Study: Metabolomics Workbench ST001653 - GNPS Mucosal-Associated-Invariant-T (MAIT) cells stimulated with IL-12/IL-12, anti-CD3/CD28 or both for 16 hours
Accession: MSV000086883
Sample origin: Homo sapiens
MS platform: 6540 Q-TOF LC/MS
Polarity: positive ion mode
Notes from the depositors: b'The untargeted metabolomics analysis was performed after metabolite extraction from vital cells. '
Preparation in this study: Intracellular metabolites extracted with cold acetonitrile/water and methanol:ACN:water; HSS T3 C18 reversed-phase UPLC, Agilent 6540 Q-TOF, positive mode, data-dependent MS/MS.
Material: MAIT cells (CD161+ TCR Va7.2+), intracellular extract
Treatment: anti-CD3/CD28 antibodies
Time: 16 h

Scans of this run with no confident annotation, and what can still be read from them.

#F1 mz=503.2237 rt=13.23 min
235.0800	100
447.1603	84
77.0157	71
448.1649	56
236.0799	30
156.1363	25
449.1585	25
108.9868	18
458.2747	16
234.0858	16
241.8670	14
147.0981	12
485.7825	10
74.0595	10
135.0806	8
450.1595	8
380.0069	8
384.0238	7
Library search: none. No formula scored well. Losses from the precursor: C4H8 to 447.1603. By mass alone: 135.0806 C9H11O+, 74.0595 C3H8NO+.

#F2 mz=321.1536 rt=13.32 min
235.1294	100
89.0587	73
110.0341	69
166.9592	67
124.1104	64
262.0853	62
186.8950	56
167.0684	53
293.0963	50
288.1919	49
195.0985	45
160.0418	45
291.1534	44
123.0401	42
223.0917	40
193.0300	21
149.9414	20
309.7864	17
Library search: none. No formula scored well. By mass alone: 110.0341 C4H4N3O+, 89.0587 C4H9O2+. Possible markers: 89.0587 (polyethylene glycol unit).

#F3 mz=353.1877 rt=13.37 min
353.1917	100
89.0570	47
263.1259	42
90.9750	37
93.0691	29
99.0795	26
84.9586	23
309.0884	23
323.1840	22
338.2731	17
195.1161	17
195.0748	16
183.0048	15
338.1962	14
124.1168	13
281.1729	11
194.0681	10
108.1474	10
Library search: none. No formula scored well. By mass alone: 93.0691 C7H9+.

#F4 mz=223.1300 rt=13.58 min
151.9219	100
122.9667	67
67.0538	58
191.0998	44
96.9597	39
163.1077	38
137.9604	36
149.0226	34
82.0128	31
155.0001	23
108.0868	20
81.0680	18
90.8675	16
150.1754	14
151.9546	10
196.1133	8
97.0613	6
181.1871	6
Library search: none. No formula scored well. Losses from the precursor: C2H4O2 to 163.1077. By mass alone: 67.0538 C5H7+.

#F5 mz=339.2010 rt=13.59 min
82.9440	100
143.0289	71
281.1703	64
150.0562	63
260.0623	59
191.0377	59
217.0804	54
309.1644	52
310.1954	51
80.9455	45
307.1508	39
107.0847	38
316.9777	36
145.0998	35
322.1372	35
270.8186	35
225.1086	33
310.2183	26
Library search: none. No formula scored well. By mass alone: 107.0847 C8H11+.

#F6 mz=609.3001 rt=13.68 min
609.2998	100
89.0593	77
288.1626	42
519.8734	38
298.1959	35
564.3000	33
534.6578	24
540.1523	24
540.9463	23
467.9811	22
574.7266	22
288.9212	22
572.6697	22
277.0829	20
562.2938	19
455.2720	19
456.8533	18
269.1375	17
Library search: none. No formula scored well. By mass alone: 89.0593 C4H9O2+. Possible markers: 89.0593 (polyethylene glycol unit).

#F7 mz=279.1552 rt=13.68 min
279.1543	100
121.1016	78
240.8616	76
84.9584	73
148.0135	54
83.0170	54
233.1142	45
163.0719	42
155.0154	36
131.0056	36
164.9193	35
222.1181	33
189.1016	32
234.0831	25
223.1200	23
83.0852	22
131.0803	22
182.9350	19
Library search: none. No formula scored well. Losses from the precursor: C2H6O to 233.1142. By mass alone: 131.0803 C5H11N2O2+, 121.1016 C9H13+, 83.0852 C6H11+.

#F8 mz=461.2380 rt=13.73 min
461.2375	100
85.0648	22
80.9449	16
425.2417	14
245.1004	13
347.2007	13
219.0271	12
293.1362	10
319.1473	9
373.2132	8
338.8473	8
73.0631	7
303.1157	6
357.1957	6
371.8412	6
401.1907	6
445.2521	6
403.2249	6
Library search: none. No formula scored well. By mass alone: 85.0648 C5H9O+.

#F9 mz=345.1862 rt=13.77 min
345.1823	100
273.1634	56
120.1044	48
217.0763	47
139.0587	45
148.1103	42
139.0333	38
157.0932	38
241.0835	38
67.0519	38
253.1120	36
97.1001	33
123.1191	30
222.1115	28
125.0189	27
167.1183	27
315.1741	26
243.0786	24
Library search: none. No formula scored well. Losses from the precursor: CH2O to 315.1741. By mass alone: 167.1183 C9H15N2O+, 97.1001 C7H13+.

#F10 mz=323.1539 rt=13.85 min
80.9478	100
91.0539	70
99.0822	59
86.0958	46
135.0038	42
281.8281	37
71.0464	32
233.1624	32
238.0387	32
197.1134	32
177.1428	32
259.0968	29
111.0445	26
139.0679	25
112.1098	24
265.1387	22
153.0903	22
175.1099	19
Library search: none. No formula scored well. By mass alone: 111.0445 C6H7O2+, 91.0539 C7H7+, 86.0958 C5H12N+. Possible markers: 91.0539 (benzyl or tropylium), 86.0958 (leucine or isoleucine immonium).

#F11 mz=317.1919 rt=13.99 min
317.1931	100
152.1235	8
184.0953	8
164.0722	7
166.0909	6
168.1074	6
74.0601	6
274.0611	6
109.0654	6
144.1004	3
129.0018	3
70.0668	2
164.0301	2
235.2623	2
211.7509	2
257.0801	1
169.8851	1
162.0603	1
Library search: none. No formula scored well. By mass alone: 109.0654 C7H9O+, 74.0601 C3H8NO+.

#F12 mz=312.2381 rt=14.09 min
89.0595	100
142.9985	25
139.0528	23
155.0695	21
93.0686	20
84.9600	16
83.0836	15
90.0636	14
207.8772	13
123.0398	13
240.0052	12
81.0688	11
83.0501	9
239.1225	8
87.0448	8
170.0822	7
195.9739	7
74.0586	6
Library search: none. No formula scored well. By mass alone: 89.0595 C4H9O2+, 81.0688 C6H9+. Possible markers: 89.0595 (polyethylene glycol unit).

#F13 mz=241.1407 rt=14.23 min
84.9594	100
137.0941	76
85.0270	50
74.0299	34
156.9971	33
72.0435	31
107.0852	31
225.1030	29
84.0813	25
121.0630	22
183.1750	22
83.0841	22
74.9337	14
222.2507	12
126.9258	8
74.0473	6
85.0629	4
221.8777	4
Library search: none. No formula scored well.

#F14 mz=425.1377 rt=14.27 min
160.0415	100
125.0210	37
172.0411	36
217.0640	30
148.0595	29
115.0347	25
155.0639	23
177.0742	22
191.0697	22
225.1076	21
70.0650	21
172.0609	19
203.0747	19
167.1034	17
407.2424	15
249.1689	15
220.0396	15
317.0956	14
Tentatively Furbucillin, CC(C)CC(OC(=O)c1ccco1)C(=O)NC1C(=O)N2C1SC(C)(C)C2C(=O)O or a related isomer (C19H24N2O7S, [M+H]+). (p = 0.65).
Peaks: 70.0650 C4H8N+ | 148.0595 C5H10NO4+ | 155.0639 C7H11N2S+ | 160.0415 C6H10NO2S+ | 172.0609 C7H10NO4+ | 191.0697 C11H11O3+ | 203.0747 C12H13NS+• | 225.1076 C7H17N2O6+ | 317.0956 C16H17N2O3S+
Structure candidates for C19H24N2O7S [M+H]+, most likely first: 65% Furbucillin, CC(C)CC(OC(=O)c1ccco1)C(=O)NC1C(=O)N2C1SC(C)(C)C2C(=O)O | 35% something else

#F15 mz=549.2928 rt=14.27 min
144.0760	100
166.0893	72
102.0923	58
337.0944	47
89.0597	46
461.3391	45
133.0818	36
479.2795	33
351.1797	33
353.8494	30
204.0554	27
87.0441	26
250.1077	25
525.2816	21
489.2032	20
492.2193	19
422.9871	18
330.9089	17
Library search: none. No formula scored well. By mass alone: 144.0760 C5H10N3O2+, 89.0597 C4H9O2+, 87.0441 C4H7O2+. Possible markers: 89.0597 (polyethylene glycol unit).

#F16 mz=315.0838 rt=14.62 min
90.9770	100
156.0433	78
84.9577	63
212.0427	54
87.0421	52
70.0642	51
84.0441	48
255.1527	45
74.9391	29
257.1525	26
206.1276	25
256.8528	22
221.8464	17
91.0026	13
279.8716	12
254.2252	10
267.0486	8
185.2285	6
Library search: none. No formula scored well. By mass alone: 84.0441 C4H6NO+, 70.0642 C4H8N+. Possible markers: 84.0441 (glutamate or glutamine fragment), 70.0642 (proline immonium).

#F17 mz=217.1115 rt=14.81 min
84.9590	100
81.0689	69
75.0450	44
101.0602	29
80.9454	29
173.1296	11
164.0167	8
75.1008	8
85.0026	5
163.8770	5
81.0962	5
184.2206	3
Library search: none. No formula scored well.

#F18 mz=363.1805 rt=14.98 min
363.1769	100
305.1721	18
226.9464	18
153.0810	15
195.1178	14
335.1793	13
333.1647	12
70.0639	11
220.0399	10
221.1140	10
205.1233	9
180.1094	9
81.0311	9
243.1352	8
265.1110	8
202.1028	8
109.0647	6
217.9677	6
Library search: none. No formula scored well. By mass alone: 109.0647 C7H9O+.

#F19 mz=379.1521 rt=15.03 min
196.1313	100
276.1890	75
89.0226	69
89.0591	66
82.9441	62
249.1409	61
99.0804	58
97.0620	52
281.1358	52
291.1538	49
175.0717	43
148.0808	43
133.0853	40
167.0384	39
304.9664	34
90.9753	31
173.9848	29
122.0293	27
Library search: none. No formula scored well. By mass alone: 99.0804 C6H11O+, 89.0591 C4H9O2+, 89.0226 C3H5O3+. Possible markers: 89.0591 (polyethylene glycol unit).

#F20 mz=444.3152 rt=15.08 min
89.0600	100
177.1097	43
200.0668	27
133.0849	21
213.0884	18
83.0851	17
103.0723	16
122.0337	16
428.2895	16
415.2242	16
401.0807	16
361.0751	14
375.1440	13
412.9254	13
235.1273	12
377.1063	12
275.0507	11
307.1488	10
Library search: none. No formula scored well. By mass alone: 122.0337 C5H4N3O+, 89.0600 C4H9O2+, 83.0851 C6H11+. Possible markers: 89.0600 (polyethylene glycol unit).

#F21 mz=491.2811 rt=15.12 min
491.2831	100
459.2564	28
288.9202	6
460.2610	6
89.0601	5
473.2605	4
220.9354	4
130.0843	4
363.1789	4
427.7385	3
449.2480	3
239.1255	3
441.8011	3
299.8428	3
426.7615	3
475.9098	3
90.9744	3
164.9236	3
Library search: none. No formula scored well. By mass alone: 89.0601 C4H9O2+. Possible markers: 89.0601 (polyethylene glycol unit).

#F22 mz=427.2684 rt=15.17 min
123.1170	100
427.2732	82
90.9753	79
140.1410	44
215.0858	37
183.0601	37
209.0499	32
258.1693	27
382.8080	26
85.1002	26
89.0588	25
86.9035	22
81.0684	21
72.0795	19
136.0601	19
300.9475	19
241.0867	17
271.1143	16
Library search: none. No formula scored well. By mass alone: 123.1170 C9H15+, 89.0588 C4H9O2+, 85.1002 C6H13+. Possible markers: 89.0588 (polyethylene glycol unit).

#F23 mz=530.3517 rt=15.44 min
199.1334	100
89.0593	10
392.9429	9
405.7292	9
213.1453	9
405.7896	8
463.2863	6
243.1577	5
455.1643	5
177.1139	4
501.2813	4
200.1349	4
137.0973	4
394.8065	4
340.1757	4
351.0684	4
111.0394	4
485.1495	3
Ion formula probably C24H52NO11+. This spectrum alone may not be enough to confirm it. (p = 0.56).
Peaks: 89.0593 C4H9O2+ | 199.1334 C11H19O3+ | 243.1577 C13H23O4+ | 463.2863 C23H43O9+ (loss of CH9NO2)

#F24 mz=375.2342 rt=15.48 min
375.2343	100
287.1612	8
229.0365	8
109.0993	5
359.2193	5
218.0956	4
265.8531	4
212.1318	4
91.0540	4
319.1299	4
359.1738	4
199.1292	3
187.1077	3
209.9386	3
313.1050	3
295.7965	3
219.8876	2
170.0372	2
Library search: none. No formula scored well. By mass alone: 91.0540 C7H7+. Possible markers: 91.0540 (benzyl or tropylium).

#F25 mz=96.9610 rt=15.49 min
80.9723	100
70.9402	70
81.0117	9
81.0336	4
Reads as inorganic or metal-containing ion. (p = 0.65)
